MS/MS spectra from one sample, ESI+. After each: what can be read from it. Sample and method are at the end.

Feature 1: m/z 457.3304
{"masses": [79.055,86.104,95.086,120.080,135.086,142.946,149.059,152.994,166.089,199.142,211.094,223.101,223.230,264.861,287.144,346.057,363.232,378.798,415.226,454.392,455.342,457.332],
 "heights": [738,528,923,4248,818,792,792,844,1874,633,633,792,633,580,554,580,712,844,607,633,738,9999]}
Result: Low-mass fragments fit 95.086 C7H11+, 79.055 C6H7+. No confident formula. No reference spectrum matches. RT 459 s.

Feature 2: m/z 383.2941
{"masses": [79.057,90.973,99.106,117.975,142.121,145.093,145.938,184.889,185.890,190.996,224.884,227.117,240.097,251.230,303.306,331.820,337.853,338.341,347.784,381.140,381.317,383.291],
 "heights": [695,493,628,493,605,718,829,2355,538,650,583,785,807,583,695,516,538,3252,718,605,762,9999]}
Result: Tentative composition C26H39O2+. Possibly formed in the source. RT 512 s.

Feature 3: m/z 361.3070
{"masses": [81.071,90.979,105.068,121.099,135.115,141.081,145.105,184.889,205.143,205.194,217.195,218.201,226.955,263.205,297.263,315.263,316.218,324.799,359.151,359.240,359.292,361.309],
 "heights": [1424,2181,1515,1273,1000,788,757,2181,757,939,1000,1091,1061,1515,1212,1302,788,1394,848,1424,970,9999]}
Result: Losses from the precursor: C2H6O to 315.263. Low-mass fragments fit 81.071 C6H9+. No confident formula. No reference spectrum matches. RT 513 s.

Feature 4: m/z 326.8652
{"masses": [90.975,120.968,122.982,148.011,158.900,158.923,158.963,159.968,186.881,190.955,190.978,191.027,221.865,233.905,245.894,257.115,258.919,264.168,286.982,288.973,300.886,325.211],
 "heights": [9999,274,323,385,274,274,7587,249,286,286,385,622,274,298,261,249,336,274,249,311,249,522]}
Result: Reads as inorganic or metal-containing ion. (p = 0.80). RT 630 s.

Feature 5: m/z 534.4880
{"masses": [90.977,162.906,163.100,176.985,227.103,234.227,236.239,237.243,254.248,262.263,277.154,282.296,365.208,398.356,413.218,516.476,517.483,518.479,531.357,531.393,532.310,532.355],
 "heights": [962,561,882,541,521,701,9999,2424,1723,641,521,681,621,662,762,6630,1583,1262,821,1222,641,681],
 "ann": ["","","","","","","C16H30N+","","C16H32NO+","","","","","","","C34H62NO2+","","","","","",""]}
Result: Tentative composition C34H64NO3+. (p = 0.80). RT 531 s.

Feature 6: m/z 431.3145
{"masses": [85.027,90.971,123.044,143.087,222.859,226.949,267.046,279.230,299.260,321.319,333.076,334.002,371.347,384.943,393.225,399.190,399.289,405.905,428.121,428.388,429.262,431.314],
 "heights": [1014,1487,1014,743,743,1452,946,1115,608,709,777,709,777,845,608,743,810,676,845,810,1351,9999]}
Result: Tentative composition C27H43O4+. A better scan would help confirm this. RT 498 s.

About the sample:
Source: Homo sapiens
Instrument: impact
Preparation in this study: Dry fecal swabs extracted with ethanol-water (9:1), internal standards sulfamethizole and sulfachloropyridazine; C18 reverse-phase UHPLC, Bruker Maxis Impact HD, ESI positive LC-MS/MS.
Clinical group: healthy
Method: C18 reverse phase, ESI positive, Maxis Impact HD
Extract: ethanol-water (9:1)
Time: day 2
Material: feces
Data set: Malawi Legume Study
Accession: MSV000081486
